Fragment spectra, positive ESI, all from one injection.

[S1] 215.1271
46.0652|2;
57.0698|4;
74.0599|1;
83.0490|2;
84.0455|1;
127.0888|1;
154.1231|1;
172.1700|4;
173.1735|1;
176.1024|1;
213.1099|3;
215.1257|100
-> Low-mass fragments fit 57.0698 C4H9+, 46.0652 C2H8N+. Eluted at 13.0 min.

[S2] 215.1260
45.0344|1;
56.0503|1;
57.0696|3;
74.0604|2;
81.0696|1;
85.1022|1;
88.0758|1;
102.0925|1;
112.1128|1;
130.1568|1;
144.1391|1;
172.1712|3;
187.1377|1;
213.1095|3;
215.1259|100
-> Low-mass fragments fit 85.1022 C6H13+, 81.0696 C6H9+, 57.0696 C4H9+, 56.0503 C3H6N+, 45.0344 C2H5O+. Eluted at 13.1 min.

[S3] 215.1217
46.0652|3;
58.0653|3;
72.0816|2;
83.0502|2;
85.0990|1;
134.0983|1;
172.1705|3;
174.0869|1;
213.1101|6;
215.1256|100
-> Low-mass fragments fit 83.0502 C5H7O+, 72.0816 C4H10N+, 58.0653 C3H8N+, 46.0652 C2H8N+. Eluted at 13.2 min.

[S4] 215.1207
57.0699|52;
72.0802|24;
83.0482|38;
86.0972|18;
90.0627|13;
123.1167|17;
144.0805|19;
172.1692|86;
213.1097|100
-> Low-mass fragments fit 123.1167 C9H15+, 86.0972 C5H12N+, 72.0802 C4H10N+, 57.0699 C4H9+. Eluted at 13.2 min.

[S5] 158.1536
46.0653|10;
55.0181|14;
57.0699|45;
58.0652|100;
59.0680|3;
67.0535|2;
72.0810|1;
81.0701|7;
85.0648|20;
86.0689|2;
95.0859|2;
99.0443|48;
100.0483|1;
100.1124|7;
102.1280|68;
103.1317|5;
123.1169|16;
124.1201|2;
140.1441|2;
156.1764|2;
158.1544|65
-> Mass differences fit H2O + NH3 to 123.1169. Tentative composition C9H20NO+. A better scan would help confirm this. Estimated probability 0.71. Eluted at 13.4 min.
Candidates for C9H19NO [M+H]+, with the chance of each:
  2,2,6,6-Tetramethyl-4-piperidinol, CC1(C)CC(O)CC(C)(C)N1, p=0.39
  none of these, p=0.61

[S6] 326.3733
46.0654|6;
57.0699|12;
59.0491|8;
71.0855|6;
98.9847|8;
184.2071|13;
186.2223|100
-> Low-mass fragments fit 71.0855 C5H11+, 59.0491 C3H7O+, 57.0699 C4H9+, 46.0654 C2H8N+. Eluted at 13.4 min.

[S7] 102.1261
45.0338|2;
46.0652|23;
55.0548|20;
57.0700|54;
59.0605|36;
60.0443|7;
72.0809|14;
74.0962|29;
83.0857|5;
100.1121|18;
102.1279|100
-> Mass differences fit C2H4 to 74.0962, C2H7N to 57.0700, C4H8 to 46.0652. Main product ions: 74.0962 C4H12N+, 72.0809 C4H10N+, 57.0700 C4H9+, 55.0548 C4H7+, 46.0652 C2H8N+. Ion C6H16N+, likely [M+H]+ of C6H15N; structure open. Class: Organonitrogen compounds. Estimated probability 0.89. Eluted at 13.7 min.
Candidates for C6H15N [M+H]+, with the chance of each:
  Triethylamine, CCN(CC)CC, p=0.30
  N,N-dimethylbutylamine, CCCCN(C)C, p=0.19
  none of these, p=0.51

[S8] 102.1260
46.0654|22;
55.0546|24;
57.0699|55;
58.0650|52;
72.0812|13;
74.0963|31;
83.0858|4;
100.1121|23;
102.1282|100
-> Mass differences fit C2H4 to 74.0963, C2H7N to 57.0699. Main product ions: 58.0650 C3H8N+, 57.0699 C4H9+. Ion C6H16N+, likely [M+H]+ of C6H15N; structure open. Class: Organonitrogen compounds. Estimated probability 0.85. Eluted at 13.8 min.
Candidates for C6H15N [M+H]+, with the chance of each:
  Triethylamine, CCN(CC)CC, p=0.27
  N,N-dimethylbutylamine, CCCCN(C)C, p=0.06
  hexylamine, CCCCCCN, p=0.04
  none of these, p=0.63

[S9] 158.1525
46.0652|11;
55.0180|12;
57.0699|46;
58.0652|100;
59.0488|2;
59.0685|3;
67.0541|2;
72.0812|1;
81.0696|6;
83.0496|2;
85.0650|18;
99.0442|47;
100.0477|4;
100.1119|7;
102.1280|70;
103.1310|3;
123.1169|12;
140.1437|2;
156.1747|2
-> Mass differences fit H2O + NH3 to 123.1169. Assigned ions: 102.1280 C6H16N+, 58.0652 C3H8N+, 57.0699 C4H9+. [M+H]+ of C9H19NO; best candidate, uncertain: 2,2,6,6-Tetramethyl-4-piperidinol, CC1(C)CC(O)CC(C)(C)N1. Estimated probability 0.53. Eluted at 13.9 min.
Candidates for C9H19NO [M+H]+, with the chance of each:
  2,2,6,6-Tetramethyl-4-piperidinol, CC1(C)CC(O)CC(C)(C)N1, p=0.53
  none of these, p=0.47

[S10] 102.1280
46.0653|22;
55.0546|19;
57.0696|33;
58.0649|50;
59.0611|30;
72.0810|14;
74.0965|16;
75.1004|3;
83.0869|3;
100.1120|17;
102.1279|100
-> Mass differences fit C2H4 to 74.0965, C2H7N to 57.0696, C4H8 to 46.0653. Fragment formulas: 58.0649 C3H8N+, 57.0696 C4H9+, 46.0653 C2H8N+. Ion C6H16N+, likely [M+H]+ of C6H15N; structure open. Class: Organonitrogen compounds. Estimated probability 0.90. Eluted at 14.0 min.
Candidates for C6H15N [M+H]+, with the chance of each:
  N,N-dimethylbutylamine, CCCCN(C)C, p=0.39
  Triethylamine, CCN(CC)CC, p=0.24
  none of these, p=0.37

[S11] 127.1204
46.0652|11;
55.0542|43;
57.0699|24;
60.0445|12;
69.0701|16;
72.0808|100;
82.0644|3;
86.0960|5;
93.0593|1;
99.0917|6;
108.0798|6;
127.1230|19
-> Low-mass fragments fit 46.0652 C2H8N+. Eluted at 14.1 min.

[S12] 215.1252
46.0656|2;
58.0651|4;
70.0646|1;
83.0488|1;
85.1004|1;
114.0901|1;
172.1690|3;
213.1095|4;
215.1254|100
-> Low-mass fragments fit 85.1004 C6H13+, 70.0646 C4H8N+, 58.0651 C3H8N+, 46.0656 C2H8N+. Eluted at 14.2 min.

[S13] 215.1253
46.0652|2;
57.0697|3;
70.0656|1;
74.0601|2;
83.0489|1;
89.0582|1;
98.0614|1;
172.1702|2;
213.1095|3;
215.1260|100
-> Low-mass fragments fit 70.0656 C4H8N+, 57.0697 C4H9+, 46.0652 C2H8N+. Eluted at 14.2 min.

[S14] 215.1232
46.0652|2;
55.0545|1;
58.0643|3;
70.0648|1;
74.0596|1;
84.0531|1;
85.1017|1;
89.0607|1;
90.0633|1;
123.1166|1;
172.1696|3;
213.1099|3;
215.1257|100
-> Low-mass fragments fit 85.1017 C6H13+, 55.0545 C4H7+, 46.0652 C2H8N+. Eluted at 14.3 min.

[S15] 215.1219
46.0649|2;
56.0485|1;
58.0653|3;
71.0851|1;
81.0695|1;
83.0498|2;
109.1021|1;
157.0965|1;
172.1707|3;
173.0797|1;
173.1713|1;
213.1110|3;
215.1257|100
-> Low-mass fragments fit 109.1021 C8H13+, 71.0851 C5H11+, 58.0653 C3H8N+, 56.0485 C3H6N+, 46.0649 C2H8N+. Eluted at 14.3 min.

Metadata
Source: Taonia atomaria
Mass spectrometer: LCMS-qTOF
Preparation in this study: Algal surface extracted for 5 s in methanol; analysed by LC-qTOF mass spectrometry.
Extract: methanol, 5 s surface dip
Material: algal surface extract
Dataset: Taonia atomaria EMPREINTES project
Keywords: Seaweed Surface Metabolomics
